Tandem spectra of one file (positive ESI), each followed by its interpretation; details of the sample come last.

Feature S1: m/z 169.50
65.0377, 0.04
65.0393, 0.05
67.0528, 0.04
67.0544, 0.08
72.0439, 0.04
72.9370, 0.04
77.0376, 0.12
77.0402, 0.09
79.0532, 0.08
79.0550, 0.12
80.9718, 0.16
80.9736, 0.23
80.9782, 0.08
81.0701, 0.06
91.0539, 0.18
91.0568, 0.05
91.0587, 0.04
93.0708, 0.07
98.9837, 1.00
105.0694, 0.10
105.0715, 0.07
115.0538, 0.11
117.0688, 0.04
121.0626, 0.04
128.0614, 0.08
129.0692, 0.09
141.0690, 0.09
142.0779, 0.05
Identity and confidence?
Unassigned. Retention 8.7 min.

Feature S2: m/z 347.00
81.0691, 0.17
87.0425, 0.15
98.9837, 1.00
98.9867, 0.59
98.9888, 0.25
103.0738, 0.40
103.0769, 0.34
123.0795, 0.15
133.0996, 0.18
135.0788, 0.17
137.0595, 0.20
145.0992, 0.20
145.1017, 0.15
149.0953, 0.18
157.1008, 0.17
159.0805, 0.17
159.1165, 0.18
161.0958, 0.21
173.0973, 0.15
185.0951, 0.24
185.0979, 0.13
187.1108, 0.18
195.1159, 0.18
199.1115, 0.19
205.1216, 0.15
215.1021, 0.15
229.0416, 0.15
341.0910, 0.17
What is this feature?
Unassigned. Retention 8.9 min.

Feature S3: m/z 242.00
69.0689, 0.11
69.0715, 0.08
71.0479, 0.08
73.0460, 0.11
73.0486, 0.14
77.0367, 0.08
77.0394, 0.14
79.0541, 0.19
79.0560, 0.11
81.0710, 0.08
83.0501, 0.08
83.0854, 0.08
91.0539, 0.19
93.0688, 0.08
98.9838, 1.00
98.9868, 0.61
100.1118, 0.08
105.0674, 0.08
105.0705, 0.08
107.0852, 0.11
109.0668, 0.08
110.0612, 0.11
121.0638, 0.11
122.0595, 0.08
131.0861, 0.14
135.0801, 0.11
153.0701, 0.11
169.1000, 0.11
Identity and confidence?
Unassigned. Retention 5.6 min.

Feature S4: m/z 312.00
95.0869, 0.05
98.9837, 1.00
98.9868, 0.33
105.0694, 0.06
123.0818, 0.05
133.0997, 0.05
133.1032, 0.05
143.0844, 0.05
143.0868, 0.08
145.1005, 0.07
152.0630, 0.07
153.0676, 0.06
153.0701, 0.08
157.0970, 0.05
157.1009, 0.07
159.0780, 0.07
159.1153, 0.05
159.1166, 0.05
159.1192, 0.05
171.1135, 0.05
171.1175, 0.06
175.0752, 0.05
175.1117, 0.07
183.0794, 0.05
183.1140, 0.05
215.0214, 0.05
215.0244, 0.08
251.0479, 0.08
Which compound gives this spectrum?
No annotation. Retention 8.2 min.

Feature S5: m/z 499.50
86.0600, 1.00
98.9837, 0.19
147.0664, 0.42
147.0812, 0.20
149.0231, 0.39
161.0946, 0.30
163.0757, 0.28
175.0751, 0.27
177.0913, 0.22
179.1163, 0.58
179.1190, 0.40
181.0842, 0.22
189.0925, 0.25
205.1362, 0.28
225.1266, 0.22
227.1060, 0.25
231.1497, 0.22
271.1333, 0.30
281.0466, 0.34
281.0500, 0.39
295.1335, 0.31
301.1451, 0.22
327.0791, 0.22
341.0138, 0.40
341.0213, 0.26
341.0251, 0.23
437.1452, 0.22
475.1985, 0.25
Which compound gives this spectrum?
By mass alone: 149.0231 C8H5O3+, 147.0664 C7H7N4+, 86.0600 C4H8NO+. Retention 7.5 min.

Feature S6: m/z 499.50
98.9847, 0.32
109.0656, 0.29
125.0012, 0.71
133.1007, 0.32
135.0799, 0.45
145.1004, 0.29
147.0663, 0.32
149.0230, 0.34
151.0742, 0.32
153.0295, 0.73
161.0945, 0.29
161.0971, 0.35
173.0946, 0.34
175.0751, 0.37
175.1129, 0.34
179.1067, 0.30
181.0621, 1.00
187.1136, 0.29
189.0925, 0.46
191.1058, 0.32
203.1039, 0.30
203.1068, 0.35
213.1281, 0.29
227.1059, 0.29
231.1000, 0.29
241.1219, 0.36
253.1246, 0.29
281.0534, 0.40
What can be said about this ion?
By mass alone: 153.0295 C6H5N2O3+, 149.0230 C8H5O3+, 147.0663 C7H7N4+. Retention 10.0 min.

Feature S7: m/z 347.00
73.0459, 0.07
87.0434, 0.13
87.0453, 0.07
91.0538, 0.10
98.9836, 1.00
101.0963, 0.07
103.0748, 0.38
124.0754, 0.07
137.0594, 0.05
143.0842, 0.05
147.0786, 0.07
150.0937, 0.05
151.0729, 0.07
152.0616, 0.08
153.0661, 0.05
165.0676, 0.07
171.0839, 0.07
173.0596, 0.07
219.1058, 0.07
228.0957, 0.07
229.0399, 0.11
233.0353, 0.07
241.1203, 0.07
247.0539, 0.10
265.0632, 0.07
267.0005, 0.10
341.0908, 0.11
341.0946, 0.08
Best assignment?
By mass alone: 124.0754 C7H10NO+, 101.0963 C6H13O+. Retention 5.5 min.

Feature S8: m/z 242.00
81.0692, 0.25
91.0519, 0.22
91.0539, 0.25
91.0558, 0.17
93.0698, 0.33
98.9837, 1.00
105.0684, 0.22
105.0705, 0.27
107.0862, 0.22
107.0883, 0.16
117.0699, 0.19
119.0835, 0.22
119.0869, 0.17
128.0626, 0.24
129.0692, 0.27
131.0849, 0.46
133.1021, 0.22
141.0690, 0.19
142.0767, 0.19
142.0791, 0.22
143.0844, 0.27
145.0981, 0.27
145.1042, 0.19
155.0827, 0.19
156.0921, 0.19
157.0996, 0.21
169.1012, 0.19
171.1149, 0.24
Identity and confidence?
Not annotated. Retention 9.8 min.

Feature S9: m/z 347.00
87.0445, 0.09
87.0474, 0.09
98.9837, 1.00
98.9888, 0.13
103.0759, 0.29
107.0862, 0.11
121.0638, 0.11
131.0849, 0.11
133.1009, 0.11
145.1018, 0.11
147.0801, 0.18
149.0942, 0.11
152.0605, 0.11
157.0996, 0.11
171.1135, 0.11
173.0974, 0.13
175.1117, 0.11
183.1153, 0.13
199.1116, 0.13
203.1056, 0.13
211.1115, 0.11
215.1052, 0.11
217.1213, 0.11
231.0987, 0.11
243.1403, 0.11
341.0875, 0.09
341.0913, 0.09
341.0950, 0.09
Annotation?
By mass alone: 87.0445 C4H7O2+. Retention 7.1 min.

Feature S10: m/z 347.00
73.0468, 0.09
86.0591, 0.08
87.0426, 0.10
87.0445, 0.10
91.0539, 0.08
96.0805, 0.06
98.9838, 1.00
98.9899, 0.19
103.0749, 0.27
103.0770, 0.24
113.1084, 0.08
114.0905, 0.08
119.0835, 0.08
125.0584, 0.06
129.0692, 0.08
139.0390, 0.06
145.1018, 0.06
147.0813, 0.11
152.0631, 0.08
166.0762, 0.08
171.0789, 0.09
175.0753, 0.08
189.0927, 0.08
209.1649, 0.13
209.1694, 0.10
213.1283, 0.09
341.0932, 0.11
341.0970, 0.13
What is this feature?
By mass alone: 139.0390 C7H7O3+, 96.0805 C6H10N+, 91.0539 C7H7+, 87.0445 C4H7O2+. Retention 6.0 min.

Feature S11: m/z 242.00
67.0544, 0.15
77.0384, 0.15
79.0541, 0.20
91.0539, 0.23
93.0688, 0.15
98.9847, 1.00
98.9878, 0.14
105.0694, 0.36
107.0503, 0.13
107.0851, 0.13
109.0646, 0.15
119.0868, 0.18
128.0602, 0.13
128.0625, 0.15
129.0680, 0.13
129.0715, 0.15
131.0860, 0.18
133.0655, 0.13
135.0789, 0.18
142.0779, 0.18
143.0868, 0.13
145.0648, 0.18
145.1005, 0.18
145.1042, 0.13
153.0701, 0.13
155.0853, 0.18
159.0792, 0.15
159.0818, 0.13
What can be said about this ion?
No annotation. Retention 7.2 min.

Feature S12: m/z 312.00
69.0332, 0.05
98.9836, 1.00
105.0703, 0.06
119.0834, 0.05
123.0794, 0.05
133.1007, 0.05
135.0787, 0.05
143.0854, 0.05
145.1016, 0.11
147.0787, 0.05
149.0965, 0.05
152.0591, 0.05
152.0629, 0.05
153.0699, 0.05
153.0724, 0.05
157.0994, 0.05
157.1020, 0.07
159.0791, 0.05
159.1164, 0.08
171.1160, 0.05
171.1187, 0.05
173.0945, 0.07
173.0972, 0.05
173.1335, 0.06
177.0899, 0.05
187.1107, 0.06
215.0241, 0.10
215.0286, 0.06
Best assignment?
By mass alone: 105.0703 C8H9+. Retention 8.8 min.

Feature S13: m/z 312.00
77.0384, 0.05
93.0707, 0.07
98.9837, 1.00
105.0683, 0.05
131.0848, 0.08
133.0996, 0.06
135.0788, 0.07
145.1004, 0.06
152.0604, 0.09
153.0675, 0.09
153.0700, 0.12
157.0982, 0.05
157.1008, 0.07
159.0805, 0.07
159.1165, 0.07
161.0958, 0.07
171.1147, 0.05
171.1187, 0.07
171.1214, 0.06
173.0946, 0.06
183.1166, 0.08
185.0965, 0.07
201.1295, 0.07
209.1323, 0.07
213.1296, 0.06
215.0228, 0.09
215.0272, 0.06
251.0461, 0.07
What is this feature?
By mass alone: 77.0384 C6H5+. Retention 9.1 min.

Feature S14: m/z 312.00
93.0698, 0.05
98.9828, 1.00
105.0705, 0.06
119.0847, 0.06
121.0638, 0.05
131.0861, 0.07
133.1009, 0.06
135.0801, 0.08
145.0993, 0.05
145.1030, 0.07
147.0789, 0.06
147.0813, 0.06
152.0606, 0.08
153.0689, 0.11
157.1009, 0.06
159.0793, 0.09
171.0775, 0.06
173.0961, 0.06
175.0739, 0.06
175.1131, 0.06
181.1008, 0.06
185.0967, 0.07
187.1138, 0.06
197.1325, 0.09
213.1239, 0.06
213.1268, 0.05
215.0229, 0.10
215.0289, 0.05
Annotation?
By mass alone: 93.0698 C7H9+. Retention 7.7 min.

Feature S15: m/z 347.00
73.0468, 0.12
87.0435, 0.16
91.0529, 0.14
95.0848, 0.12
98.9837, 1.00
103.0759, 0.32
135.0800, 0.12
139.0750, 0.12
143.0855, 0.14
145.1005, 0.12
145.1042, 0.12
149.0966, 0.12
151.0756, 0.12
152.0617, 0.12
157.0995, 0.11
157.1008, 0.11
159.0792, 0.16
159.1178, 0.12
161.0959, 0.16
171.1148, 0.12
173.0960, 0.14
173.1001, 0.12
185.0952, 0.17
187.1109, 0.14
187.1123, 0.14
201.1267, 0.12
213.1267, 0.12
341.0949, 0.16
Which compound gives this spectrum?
By mass alone: 143.0855 C11H11+, 103.0759 C5H11O2+. Retention 7.5 min.

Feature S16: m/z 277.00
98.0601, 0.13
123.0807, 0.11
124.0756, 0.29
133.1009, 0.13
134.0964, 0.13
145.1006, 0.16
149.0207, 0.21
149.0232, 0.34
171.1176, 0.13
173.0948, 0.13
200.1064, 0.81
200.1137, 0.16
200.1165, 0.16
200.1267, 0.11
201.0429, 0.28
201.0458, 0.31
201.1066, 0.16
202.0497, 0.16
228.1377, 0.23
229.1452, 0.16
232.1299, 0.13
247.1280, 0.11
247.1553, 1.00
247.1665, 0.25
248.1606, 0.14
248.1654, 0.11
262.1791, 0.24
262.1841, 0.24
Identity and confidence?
Not annotated. Retention 5.5 min.

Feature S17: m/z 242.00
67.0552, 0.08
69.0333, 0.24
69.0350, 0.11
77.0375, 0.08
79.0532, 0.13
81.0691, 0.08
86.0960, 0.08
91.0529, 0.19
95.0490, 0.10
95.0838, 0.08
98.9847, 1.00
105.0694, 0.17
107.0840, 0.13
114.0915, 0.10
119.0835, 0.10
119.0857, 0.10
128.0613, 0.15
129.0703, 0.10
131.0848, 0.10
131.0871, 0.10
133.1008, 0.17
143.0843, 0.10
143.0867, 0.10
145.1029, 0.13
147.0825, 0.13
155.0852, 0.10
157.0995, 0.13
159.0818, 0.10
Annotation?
No confident match or formula. Retention 6.4 min.

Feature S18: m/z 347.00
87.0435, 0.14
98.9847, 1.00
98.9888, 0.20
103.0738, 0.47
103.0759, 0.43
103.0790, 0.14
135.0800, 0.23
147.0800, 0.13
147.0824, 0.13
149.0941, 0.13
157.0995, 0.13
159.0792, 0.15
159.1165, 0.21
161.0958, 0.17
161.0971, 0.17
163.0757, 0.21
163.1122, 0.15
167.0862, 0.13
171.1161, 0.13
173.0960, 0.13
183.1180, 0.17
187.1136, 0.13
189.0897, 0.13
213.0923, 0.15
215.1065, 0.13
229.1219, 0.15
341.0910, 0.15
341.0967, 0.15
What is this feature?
By mass alone: 103.0759 C5H11O2+. Retention 8.0 min.

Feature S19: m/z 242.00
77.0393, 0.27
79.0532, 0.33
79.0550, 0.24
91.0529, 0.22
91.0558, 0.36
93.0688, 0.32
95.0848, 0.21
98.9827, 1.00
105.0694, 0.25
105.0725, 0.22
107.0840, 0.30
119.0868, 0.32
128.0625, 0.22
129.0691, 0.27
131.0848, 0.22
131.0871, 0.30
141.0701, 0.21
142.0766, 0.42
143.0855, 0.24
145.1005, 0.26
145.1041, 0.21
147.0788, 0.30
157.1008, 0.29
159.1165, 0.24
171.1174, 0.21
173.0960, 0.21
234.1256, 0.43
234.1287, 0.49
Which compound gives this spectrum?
Not annotated. Retention 8.7 min.

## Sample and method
Species named by the depositors: Water
Sample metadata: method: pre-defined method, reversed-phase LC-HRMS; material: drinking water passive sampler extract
Tags: Network
